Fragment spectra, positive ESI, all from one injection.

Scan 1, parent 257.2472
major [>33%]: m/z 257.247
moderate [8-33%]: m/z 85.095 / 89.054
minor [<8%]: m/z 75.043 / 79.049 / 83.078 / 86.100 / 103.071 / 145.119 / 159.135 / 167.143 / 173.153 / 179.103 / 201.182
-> Ion formula probably C16H33O2+. Elutes at 5.4 min.

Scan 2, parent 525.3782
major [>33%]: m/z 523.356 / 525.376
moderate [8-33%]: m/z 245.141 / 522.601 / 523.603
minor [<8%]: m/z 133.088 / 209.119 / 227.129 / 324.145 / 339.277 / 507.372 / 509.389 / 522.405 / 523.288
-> Ion formula probably C28H54NaO7+. This scan alone may not settle the call. Elutes at 5.5 min.

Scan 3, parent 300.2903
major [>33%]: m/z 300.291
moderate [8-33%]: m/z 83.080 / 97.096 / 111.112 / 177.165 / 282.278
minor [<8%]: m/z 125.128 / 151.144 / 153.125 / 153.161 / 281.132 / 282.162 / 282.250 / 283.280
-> Ion formula probably C18H38NO2+. Elutes at 5.2 min.

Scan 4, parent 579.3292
major [>33%]: m/z 180.988 [C4H6O6P+] / 262.994 / 449.195 [C20H34O9P+] / 579.330 [precursor]
moderate [8-33%]: m/z 234.999 / 237.051 [C8H14O6P+] / 244.984 [C8H6O7P+] / 263.999 / 293.116 / 319.057 / 375.120 / 393.132 [C16H26O9P+] / 505.256 [C24H42O9P+] / 523.269 [C24H44O10P+]
-> Ion formula probably C28H52O10P+. Elutes at 5.3 min.

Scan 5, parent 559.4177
major [>33%]: m/z 559.419 [precursor]
moderate [8-33%]: m/z 207.135
minor [<8%]: m/z 165.088 / 188.105 / 208.138 / 251.122 / 267.159 [C15H23O4+] / 298.134 / 311.293 [C20H39O2+] / 409.264 / 551.369 / 556.392 / 556.436 / 557.383
-> Likely formula C29H60O8 ([M+Na]+, ion C29H60NaO8+). This ion alone may not settle the call. Elutes at 5.5 min.

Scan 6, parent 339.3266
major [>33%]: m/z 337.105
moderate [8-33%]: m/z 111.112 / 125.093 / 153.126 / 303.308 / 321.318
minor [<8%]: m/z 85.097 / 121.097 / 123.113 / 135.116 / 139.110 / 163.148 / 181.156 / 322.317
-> Ion formula probably C22H43O2+. Much of the strong signal is not assigned to this ion. Elutes at 5.4 min.

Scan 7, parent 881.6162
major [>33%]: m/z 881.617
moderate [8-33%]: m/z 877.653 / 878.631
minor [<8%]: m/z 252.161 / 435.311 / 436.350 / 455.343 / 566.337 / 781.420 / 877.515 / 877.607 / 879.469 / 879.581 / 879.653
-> Ion formula probably C44H90NaO15+. This ion alone may not settle the call. Elutes at 5.6 min.

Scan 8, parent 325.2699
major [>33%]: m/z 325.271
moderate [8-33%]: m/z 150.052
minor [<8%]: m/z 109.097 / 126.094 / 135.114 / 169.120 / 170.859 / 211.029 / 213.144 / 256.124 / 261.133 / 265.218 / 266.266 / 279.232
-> Ion formula probably C20H37O3+. This scan alone may not settle the call. Elutes at 5.3 min.

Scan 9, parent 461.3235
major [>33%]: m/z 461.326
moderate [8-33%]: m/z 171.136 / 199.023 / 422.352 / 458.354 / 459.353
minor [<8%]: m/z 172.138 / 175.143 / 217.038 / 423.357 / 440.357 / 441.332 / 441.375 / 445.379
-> Ion formula probably C28H45O5+. This scan alone may not settle the call. Elutes at 5.3 min.

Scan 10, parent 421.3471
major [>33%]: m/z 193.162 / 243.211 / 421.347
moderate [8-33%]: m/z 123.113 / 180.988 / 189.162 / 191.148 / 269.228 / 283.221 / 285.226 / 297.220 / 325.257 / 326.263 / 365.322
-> Ion formula probably C30H45O+. Elutes at 5.6 min.

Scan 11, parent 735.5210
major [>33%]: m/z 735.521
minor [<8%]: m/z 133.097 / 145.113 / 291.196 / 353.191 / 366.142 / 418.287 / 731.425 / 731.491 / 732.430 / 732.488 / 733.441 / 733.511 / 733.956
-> Ion formula probably C37H76NaO12+. This ion alone may not settle the call. Elutes at 5.1 min.

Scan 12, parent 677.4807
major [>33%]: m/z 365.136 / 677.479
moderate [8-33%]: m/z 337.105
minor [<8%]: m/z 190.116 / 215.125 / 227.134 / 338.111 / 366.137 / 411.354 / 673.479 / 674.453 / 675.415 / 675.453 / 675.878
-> Ion formula probably C34H70NaO11+. This ion alone may not settle the call. Elutes at 5.3 min.

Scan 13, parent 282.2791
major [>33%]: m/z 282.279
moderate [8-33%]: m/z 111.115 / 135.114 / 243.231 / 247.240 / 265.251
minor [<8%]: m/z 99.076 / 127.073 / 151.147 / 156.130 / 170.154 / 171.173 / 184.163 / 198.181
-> Ion formula C18H36NO+; adduct and structure open. Elutes at 5.2 min.

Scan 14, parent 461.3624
major [>33%]: m/z 425.342 [C29H45O2+] / 443.351 [C29H47O3+] / 458.357
moderate [8-33%]: m/z 81.063 / 217.164 / 257.153 / 271.167 / 379.335 [C28H43+] / 397.348 [C28H45O+] / 415.357 [C28H47O2+] / 426.344 / 427.348 / 459.303 / 459.345
-> Ion formula probably C29H49O4+. Elutes at 5.2 min.

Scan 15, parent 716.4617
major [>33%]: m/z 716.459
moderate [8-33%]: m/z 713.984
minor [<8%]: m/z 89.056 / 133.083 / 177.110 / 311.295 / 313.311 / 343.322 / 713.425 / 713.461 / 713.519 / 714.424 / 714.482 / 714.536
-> Ion formula probably C34H70NO12S+. This scan alone may not settle the call. Elutes at 5.4 min.

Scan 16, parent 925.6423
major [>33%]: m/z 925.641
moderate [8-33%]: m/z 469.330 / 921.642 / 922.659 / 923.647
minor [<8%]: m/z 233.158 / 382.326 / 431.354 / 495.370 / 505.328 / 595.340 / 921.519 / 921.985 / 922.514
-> Ion formula probably C46H94NaO16+. This ion alone may not settle the call. Elutes at 5.6 min.

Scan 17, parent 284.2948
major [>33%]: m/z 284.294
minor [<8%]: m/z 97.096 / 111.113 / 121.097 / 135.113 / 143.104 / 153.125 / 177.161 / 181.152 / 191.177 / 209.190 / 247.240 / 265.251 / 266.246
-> Ion formula probably C18H38NO+. Elutes at 5.5 min.

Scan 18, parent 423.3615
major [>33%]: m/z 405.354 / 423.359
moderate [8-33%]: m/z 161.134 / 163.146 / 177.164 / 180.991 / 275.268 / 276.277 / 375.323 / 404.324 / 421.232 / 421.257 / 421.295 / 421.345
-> Ion formula probably C30H47O+. This scan alone may not settle the call. Elutes at 5.5 min.

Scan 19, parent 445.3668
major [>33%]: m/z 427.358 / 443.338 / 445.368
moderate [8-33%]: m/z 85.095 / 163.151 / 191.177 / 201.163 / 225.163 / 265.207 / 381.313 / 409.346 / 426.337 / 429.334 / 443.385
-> Ion formula probably C29H49O3+. Elutes at 5.3 min.

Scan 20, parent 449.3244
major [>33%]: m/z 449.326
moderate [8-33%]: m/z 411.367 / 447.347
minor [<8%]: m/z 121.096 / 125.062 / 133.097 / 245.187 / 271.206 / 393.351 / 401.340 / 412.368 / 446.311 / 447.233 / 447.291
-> Ion formula probably C25H46NaO5+. This ion alone may not settle the call. Elutes at 5.6 min.

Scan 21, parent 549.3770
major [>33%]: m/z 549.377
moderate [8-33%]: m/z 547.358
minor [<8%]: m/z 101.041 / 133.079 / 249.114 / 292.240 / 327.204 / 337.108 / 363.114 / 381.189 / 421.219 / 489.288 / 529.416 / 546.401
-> Ion formula probably C32H53O7+. Elutes at 5.2 min.

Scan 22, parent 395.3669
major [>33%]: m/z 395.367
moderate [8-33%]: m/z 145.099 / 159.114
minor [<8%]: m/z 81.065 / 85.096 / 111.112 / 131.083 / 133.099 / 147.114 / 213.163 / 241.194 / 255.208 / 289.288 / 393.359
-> Ion formula probably C29H47+. Elutes at 5.2 min.

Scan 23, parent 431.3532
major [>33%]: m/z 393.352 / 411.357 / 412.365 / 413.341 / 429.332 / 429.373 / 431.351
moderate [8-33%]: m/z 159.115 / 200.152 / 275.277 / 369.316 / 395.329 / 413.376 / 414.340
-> Ion formula probably C28H47O3+. Elutes at 5.4 min.

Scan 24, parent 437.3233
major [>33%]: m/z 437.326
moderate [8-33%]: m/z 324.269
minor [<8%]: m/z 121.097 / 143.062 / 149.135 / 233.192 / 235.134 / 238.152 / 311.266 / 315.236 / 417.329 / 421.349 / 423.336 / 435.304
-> Ion formula probably C24H46NaO5+. This ion alone may not settle the call. Elutes at 5.6 min.

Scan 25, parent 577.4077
major [>33%]: m/z 397.347 [C28H45O+] / 398.350 / 575.414
moderate [8-33%]: m/z 415.356 [C28H47O2+] / 577.410 [precursor]
minor [<8%]: m/z 337.105 / 399.348 [C24H47O4+] / 416.368 / 574.388
-> Ion formula probably C34H57O7+. This scan alone may not settle the call. Elutes at 5.1 min.
Possible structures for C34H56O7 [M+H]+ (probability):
  16% CC1CCC2(CC3CC4C5CCC6CC(OC7OC(CO)C(O)C(O)C7O)CCC6(C)C5CCC4(C)C3C2C)OC1
  10% CC(C)C(C)CCC(C)C1CCC2C3CC=C4CC(OC5OC(CO)C(O)C(O)C5O)CCC4(C)C3C(=O)CC12C
  74% not listed

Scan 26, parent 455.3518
major [>33%]: m/z 245.226 [C18H29+] / 325.288 [C24H37+] / 455.349
moderate [8-33%]: m/z 95.081 / 123.114 / 243.213 / 269.231 / 326.293 / 395.329 [C28H43O+] / 409.350 / 411.327 [C28H43O2+] / 437.345 / 439.358 / 453.342
-> Ion formula C30H47O3+; adduct and structure open. This scan alone may not settle the call. Elutes at 5.2 min.

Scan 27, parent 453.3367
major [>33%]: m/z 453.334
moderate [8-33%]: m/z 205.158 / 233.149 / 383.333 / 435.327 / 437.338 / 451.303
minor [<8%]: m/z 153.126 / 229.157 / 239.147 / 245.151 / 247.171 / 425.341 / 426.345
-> Ion formula probably C30H45O3+. Elutes at 5.2 min.

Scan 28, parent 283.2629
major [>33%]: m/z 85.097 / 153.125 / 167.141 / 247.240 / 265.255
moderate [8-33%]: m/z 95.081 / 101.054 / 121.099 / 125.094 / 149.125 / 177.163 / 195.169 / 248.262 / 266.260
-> Ion formula C18H35O2+; adduct and structure open. Much of the strong signal is not assigned to this ion. Elutes at 5.5 min.

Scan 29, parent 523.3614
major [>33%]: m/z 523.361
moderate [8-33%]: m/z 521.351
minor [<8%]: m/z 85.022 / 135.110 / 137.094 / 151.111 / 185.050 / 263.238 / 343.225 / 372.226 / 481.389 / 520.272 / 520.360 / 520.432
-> Ion formula probably C28H52NaO7+. This scan alone may not settle the call. Elutes at 5.5 min.

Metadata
Organism: Homo sapiens
MS platform: maXis
Run details: clinical group: healthy; material: skin
Title: DrugMetabolism
Keywords: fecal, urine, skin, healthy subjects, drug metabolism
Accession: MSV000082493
